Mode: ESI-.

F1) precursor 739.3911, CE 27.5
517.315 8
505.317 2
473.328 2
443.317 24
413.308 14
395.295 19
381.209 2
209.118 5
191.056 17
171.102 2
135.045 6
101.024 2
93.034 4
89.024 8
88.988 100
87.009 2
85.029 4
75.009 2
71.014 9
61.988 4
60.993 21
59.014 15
Tentative formulas, best first: C39H55N4O10-, score 0.10. Small ions: 89.024 C3H5O3-, 71.014 C3H3O2-, 59.014 C2H3O2-.

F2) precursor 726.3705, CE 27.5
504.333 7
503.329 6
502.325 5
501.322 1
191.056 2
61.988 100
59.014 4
Unknown.

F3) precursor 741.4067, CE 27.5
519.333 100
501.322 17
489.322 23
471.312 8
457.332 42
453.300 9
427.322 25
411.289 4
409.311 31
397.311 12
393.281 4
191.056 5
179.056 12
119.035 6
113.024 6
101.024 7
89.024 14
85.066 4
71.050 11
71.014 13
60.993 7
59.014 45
Likely formula C36H58O12 ([M+CH3COO]-, ion C38H61O14-).
Peak assignments: 519.333 = C30H47O7-; 501.322 = C30H45O6-; 489.322 = C29H45O6-; 471.312 = C29H43O5-; 457.332 = C29H45O4-; 453.300 = C29H41O4-; 427.322 = C28H43O3-; 411.289 = C27H39O3-; 409.311 = C28H41O2-; 397.311 = C27H41O2-; 191.056 = C7H11O6-; 179.056 = C6H11O6-; 119.035 = C4H7O4-; 113.024 = C5H5O3-; 101.024 = C4H5O3-; 89.024 = C3H5O3-; 71.050 = C4H7O-; 71.014 = C3H3O2-; 60.993 = CHO3-; 59.014 = C2H3O2-

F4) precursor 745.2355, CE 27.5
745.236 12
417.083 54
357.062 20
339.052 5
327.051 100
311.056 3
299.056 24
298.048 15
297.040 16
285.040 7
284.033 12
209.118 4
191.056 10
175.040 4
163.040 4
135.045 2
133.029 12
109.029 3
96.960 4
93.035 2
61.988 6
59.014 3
Tentative formulas, best first: C37H37N4O13-, score 0.10.

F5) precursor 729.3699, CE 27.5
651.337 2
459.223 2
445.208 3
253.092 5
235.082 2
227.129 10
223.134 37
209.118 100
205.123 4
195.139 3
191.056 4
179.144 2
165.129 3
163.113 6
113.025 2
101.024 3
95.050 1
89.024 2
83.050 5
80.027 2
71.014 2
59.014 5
Tentative formulas, best first: C36H57O15-, score 0.53. If C36H57O15-: peaks explained: 253.092 C9H17O8-, 227.129 C12H19O4-, 223.134 C13H19O3-, 209.118 C12H17O3-, 163.113 C11H15O-, 83.050 C5H7O-, 59.014 C2H3O2-.

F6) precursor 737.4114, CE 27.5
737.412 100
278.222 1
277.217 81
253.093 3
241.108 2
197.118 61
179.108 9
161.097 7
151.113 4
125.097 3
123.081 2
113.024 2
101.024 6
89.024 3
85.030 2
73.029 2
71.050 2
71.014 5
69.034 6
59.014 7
Likely formula C39H62O13 ([M-H]-, ion C39H61O13-).
Peak assignments: 737.412 = precursor; 277.217 = C18H29O2-; 253.093 = C9H17O8-; 197.118 = C11H17O3-; 179.108 = C11H15O2-; 161.097 = C11H13O-; 151.113 = C10H15O-; 101.024 = C4H5O3-; 71.014 = C3H3O2-; 69.034 = C4H5O-; 59.014 = C2H3O2-

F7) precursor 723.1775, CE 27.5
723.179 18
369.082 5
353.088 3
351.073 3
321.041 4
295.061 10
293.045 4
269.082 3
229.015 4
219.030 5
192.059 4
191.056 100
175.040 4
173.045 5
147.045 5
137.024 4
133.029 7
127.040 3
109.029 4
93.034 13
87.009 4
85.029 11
Likely formula C32H36O19 ([M-H]-, ion C32H35O19-).
Peak assignments: 723.179 = precursor; 369.082 = C16H17O10-; 295.061 = C17H11O5-; 219.030 = C11H7O5-; 191.056 = C7H11O6-; 175.040 = C10H7O3-; 173.045 = C7H9O5-; 147.045 = C9H7O2-; 137.024 = C7H5O3-; 133.029 = C8H5O2-; 109.029 = C6H5O2-; 93.034 = C6H5O-; 87.009 = C3H3O3-; 85.029 = C4H5O2-

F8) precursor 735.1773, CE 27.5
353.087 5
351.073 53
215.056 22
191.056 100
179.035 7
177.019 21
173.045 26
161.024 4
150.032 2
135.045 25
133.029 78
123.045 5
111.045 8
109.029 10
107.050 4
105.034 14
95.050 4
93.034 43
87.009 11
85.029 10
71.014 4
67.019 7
Best ion formula, uncertain: C33H35O19-.
Peak assignments: 353.087 = C16H17O9-; 351.073 = C16H15O9-; 215.056 = C9H11O6-; 191.056 = C7H11O6-; 179.035 = C9H7O4-; 177.019 = C9H5O4-; 173.045 = C7H9O5-; 161.024 = C9H5O3-; 135.045 = C8H7O2-; 133.029 = C8H5O2-; 123.045 = C7H7O2-; 111.045 = C6H7O2-; 109.029 = C6H5O2-; 105.034 = C7H5O-; 95.050 = C6H7O-; 93.034 = C6H5O-; 87.009 = C3H3O3-; 85.029 = C4H5O2-; 67.019 = C4H3O-

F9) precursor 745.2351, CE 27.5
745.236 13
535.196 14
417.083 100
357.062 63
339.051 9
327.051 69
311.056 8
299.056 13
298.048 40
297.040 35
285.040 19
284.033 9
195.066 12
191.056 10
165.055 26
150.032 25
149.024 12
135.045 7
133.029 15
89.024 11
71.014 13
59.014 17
Tentative formulas, best first: C36H41O17-, score 0.48. Small ions: 89.024 C3H5O3-, 71.014 C3H3O2-, 59.014 C2H3O2-.

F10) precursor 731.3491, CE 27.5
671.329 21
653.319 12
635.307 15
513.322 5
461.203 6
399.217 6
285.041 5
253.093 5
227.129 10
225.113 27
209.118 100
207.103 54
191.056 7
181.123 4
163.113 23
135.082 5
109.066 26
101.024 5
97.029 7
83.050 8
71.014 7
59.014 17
Tentative formulas, best first: C35H55O16-, score 0.74; C46H52O6P-, score 0.21. If C35H55O16-: assigned ions: 671.329 C33H51O14-, 653.319 C33H49O13-, 635.307 C33H47O12-, 513.322 C31H45O6-, 461.203 C21H33O11-, 399.217 C24H31O5-, 285.041 C15H9O6-, 253.093 C9H17O8-, 227.129 C12H19O4-, 225.113 C12H17O4-, 209.118 C12H17O3-, 207.103 C12H15O3-, 191.056 C7H11O6-, 181.123 C11H17O2-, 163.113 C11H15O-, 135.082 C9H11O-, 109.066 C7H9O-, 101.024 C4H5O3-, 97.029 C5H5O2-, 83.050 C5H7O-, 71.014 C3H3O2-, 59.014 C2H3O2-. Mass differences fit C2H4O2 to 671.329.

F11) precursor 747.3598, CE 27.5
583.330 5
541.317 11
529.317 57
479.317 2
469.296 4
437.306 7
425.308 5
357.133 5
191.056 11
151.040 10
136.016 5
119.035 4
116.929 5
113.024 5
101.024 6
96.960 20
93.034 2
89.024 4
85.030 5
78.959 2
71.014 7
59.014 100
Tentative formulas, best first: C41H55N4O5S2-, score 0.34. Small ions: 101.024 C4H5O3-, 71.014 C3H3O2-, 59.014 C2H3O2-.

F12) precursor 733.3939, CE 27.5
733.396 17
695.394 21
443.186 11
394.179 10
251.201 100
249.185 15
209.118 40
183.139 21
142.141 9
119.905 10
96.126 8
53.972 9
Tentative formulas, best first: C43H57O10-, score 0.68. The first would be C43H58O10 as [M-H]-. If C43H57O10-: fragment formulas: 443.186 C28H27O5-, 251.201 C16H27O2-, 249.185 C16H25O2-, 209.118 C12H17O3-, 183.139 C11H19O2-.

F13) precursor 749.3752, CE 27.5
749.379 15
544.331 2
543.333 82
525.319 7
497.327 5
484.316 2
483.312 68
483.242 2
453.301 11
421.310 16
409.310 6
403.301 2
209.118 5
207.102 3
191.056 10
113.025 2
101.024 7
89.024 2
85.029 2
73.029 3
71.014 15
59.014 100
Best ion formula, uncertain: C39H57O14-.
Peak assignments: 749.379 = precursor; 543.333 = C32H47O7-; 497.327 = C31H45O5-; 483.312 = C30H43O5-; 453.301 = C29H41O4-; 421.310 = C29H41O2-; 409.310 = C28H41O2-; 209.118 = C12H17O3-; 191.056 = C7H11O6-; 101.024 = C4H5O3-; 71.014 = C3H3O2-; 59.014 = C2H3O2-

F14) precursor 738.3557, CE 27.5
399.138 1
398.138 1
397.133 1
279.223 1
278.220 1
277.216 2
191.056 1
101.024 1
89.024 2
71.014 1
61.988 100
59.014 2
No confident match or formula.

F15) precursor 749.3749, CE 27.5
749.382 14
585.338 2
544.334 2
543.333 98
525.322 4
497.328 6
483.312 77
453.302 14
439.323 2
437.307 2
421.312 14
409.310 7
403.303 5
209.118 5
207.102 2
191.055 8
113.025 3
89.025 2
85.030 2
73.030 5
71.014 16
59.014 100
Best ion formula, uncertain: C39H57O14-.
Peak assignments: 749.382 = precursor; 543.333 = C32H47O7-; 525.322 = C32H45O6-; 497.328 = C31H45O5-; 483.312 = C30H43O5-; 453.302 = C29H41O4-; 409.310 = C28H41O2-; 209.118 = C12H17O3-; 191.055 = C7H11O6-; 73.030 = C3H5O2-; 71.014 = C3H3O2-; 59.014 = C2H3O2-

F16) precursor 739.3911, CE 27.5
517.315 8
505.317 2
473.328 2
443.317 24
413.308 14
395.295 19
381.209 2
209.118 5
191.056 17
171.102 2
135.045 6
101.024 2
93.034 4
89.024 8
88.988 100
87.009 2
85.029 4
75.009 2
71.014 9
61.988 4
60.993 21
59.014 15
Tentative formulas, best first: C39H55N4O10-, score 0.10. Small ions: 89.024 C3H5O3-, 71.014 C3H3O2-, 59.014 C2H3O2-.

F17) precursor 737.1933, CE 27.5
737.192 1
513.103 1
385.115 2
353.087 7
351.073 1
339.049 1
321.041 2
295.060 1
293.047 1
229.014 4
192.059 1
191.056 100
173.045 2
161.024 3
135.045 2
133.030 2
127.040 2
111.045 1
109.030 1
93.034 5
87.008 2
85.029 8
Likely formula C31H34O17 ([M+CH3COO]-, ion C33H37O19-).
Peak assignments: 737.192 = precursor; 353.087 = C16H17O9-; 191.056 = C7H11O6-; 93.034 = C6H5O-; 85.029 = C4H5O2-

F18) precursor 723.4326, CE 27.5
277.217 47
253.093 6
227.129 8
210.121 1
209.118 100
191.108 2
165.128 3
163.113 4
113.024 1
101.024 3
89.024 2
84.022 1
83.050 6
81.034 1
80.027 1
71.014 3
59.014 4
Tentative formulas, best first: C39H63O12-, score 0.37. Small ions: 83.050 C5H7O-.

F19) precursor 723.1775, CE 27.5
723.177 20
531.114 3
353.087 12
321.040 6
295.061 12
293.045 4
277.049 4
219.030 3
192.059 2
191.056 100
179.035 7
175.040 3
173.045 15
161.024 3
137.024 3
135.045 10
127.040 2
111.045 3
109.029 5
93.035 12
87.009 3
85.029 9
Likely formula C32H36O19 ([M-H]-, ion C32H35O19-).
Peak assignments: 723.177 = precursor; 353.087 = C16H17O9-; 295.061 = C17H11O5-; 191.056 = C7H11O6-; 179.035 = C9H7O4-; 173.045 = C7H9O5-; 135.045 = C8H7O2-; 109.029 = C6H5O2-; 93.035 = C6H5O-; 85.029 = C4H5O2-

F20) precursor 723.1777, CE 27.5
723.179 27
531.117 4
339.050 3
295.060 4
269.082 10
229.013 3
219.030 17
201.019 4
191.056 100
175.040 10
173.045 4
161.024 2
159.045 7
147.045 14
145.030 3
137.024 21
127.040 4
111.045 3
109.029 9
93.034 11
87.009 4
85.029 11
Likely formula C32H36O19 ([M-H]-, ion C32H35O19-).
Peak assignments: 723.179 = precursor; 295.060 = C17H11O5-; 269.082 = C16H13O4-; 219.030 = C11H7O5-; 191.056 = C7H11O6-; 175.040 = C10H7O3-; 173.045 = C7H9O5-; 159.045 = C10H7O2-; 147.045 = C9H7O2-; 137.024 = C7H5O3-; 109.029 = C6H5O2-; 93.034 = C6H5O-; 87.009 = C3H3O3-; 85.029 = C4H5O2-

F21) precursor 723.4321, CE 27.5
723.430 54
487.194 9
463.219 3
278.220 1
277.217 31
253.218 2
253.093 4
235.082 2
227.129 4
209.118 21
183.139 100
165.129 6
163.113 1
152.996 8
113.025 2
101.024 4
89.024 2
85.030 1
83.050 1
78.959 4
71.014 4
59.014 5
Best ion formula, uncertain: C39H63O12-.
Peak assignments: 723.430 = precursor; 277.217 = C18H29O2-; 227.129 = C12H19O4-; 209.118 = C12H17O3-; 183.139 = C11H19O2-; 165.129 = C11H17O-; 59.014 = C2H3O2-

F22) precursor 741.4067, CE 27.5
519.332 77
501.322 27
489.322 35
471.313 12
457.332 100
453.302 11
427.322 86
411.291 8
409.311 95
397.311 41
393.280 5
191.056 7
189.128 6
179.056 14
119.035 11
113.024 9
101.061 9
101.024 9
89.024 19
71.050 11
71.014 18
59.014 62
Likely formula C36H58O12 ([M+CH3COO]-, ion C38H61O14-).
Peak assignments: 519.332 = C30H47O7-; 501.322 = C30H45O6-; 489.322 = C29H45O6-; 457.332 = C29H45O4-; 453.302 = C29H41O4-; 427.322 = C28H43O3-; 411.291 = C27H39O3-; 409.311 = C28H41O2-; 397.311 = C27H41O2-; 393.280 = C27H37O2-; 191.056 = C7H11O6-; 189.128 = C13H17O-; 179.056 = C6H11O6-; 119.035 = C4H7O4-; 113.024 = C5H5O3-; 101.061 = C5H9O2-; 101.024 = C4H5O3-; 89.024 = C3H5O3-; 71.050 = C4H7O-; 71.014 = C3H3O2-; 59.014 = C2H3O2-

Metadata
Species named by the depositors: Nerium oleander
Acquired on: Q Exactive
Study: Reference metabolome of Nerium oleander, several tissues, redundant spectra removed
